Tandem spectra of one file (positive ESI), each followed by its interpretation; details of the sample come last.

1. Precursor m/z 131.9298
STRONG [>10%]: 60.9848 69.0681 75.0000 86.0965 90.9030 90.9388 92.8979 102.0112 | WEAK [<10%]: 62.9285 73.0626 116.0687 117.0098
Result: Likely inorganic or metal-containing ion. Eluted at 2.5 min.

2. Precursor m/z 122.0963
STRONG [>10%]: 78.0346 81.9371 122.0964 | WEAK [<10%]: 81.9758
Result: Ion C8H12N+, likely [M+H]+ of C8H11N; structure open. Much of the strong signal is not assigned to this ion. Eluted at 2.5 min.

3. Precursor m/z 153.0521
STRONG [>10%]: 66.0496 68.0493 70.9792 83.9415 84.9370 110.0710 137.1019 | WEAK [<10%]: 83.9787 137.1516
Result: No formula scored well. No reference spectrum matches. Eluted at 2.4 min.

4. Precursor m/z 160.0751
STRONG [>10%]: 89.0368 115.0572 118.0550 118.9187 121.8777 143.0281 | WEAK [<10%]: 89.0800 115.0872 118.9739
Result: Best ion formula, uncertain: C10H10NO+. Much of the strong signal is not assigned to this ion. Eluted at 2.7 min.

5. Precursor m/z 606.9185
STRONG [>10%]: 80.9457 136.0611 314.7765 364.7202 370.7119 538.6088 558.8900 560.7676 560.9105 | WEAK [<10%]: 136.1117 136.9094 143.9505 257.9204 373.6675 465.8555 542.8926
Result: Likely inorganic or metal-containing ion. Eluted at 2.4 min.

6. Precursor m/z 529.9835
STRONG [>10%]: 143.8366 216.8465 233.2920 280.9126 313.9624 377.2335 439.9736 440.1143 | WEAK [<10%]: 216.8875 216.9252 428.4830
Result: Likely inorganic or metal-containing ion. Eluted at 2.4 min.

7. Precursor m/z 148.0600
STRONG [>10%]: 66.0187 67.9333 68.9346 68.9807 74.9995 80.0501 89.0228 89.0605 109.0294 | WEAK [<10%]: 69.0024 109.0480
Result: Ion formula C5H10NO4+; adduct and structure open. Eluted at 2.7 min.

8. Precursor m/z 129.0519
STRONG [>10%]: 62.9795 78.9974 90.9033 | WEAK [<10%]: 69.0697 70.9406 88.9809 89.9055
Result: Likely inorganic or metal-containing ion. This scan alone may not settle the call. Eluted at 2.6 min.

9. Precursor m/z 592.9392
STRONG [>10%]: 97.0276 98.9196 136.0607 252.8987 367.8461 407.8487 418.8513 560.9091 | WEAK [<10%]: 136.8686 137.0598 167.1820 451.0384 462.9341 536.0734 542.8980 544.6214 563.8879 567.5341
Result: Likely inorganic or metal-containing ion. Eluted at 2.6 min.

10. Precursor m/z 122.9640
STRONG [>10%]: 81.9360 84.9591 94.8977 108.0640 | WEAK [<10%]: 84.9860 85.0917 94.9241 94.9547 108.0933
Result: Likely inorganic or metal-containing ion. Eluted at 2.4 min.

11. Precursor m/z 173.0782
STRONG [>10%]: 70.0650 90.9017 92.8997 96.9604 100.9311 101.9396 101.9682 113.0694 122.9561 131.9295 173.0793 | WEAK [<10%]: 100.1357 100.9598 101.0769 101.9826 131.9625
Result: Likely inorganic or metal-containing ion. Eluted at 2.7 min.

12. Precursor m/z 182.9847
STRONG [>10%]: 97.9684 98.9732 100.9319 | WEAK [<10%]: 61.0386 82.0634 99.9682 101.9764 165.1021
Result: Likely inorganic or metal-containing ion. Eluted at 2.6 min.

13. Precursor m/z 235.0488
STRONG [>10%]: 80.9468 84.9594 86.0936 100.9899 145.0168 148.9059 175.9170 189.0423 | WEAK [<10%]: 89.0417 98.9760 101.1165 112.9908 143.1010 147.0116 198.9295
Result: Reads as calcium adduct ion (CaC7H15O6+). Eluted at 2.6 min.

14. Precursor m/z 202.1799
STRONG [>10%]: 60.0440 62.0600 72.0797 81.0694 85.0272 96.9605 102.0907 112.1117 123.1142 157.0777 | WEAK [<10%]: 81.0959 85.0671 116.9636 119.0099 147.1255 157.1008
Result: Ion formula C11H24NO2+; adduct and structure open. Eluted at 2.6 min.

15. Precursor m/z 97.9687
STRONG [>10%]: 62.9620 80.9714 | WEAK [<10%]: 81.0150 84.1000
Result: Likely inorganic or metal-containing ion. This scan alone may not settle the call. Eluted at 2.6 min.

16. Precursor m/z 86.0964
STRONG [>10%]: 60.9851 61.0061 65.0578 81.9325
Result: Ion formula C5H12N+; adduct and structure open. Much of the strong signal is not assigned to this ion. Eluted at 2.5 min.

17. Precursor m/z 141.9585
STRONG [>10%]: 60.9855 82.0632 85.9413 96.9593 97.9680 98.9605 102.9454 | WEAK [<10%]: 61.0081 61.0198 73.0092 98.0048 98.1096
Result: Likely inorganic or metal-containing ion. Eluted at 2.6 min.

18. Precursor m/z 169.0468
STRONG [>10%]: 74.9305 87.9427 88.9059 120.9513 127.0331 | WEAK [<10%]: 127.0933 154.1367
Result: Best ion formula, uncertain: C6H10NaO4+. This scan alone may not settle the call. Much of the strong signal is not assigned to this ion. Eluted at 2.7 min.

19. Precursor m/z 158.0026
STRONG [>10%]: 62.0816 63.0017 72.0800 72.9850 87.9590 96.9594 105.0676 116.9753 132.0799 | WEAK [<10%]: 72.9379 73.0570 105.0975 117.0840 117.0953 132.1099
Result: Likely inorganic or metal-containing ion. This scan alone may not settle the call. Eluted at 2.7 min.

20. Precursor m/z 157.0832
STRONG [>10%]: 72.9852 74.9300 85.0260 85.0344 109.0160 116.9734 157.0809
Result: Likely inorganic or metal-containing ion. This scan alone may not settle the call. Eluted at 2.4 min.

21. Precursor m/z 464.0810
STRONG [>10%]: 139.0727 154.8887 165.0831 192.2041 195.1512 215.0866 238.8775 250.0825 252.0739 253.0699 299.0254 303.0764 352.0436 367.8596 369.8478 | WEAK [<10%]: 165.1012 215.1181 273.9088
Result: Likely N(6)-(1,2-dicarboxyethyl)-AMP, O=C(O)CC(Nc1ncnc2c1ncn2C1OC(COP(=O)(O)O)C(O)C1O)C(=O)O (C14H18N5O11P, [M+H]+). Eluted at 2.6 min.
Peak formulas, by exact mass: 165.1012 C9H13N2O+ | 215.1181 C13H15N2O+
Candidates for C14H18N5O11P [M+H]+, with the chance of each: 77% N(6)-(1,2-dicarboxyethyl)-AMP, O=C(O)CC(Nc1ncnc2c1ncn2C1OC(COP(=O)(O)O)C(O)C1O)C(=O)O | 23% not listed

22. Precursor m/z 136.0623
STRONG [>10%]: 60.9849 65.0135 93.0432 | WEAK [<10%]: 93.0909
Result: Best ion formula, uncertain: C5H6N5+. Much of the strong signal is not assigned to this ion. Eluted at 2.6 min.

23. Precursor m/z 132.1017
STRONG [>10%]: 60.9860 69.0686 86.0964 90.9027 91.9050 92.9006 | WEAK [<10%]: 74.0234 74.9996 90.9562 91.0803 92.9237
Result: Ion C6H14NO2+, likely [M+H]+ of C6H13NO2; structure open. Much of the strong signal is not assigned to this ion. Eluted at 2.5 min.

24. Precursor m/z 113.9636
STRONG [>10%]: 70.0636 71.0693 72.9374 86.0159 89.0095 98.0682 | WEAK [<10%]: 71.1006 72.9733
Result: Likely inorganic or metal-containing ion. This scan alone may not settle the call. Eluted at 2.3 min.

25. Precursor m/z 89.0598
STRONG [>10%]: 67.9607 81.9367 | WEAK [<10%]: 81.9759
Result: Ion C4H9O2+, likely [M+H]+ of C4H8O2; structure open. Much of the strong signal is not assigned to this ion. Eluted at 2.7 min.

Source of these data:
Source: Homo sapiens
Mass spectrometer: 6540 Q-TOF LC/MS
Study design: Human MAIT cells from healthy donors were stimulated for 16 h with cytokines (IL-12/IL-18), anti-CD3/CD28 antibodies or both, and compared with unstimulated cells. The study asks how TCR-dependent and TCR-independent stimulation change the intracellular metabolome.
This injection: time: 16 h; material: MAIT cells (CD161+ TCR Va7.2+), intracellular extract; treatment: unstimulated control
Project: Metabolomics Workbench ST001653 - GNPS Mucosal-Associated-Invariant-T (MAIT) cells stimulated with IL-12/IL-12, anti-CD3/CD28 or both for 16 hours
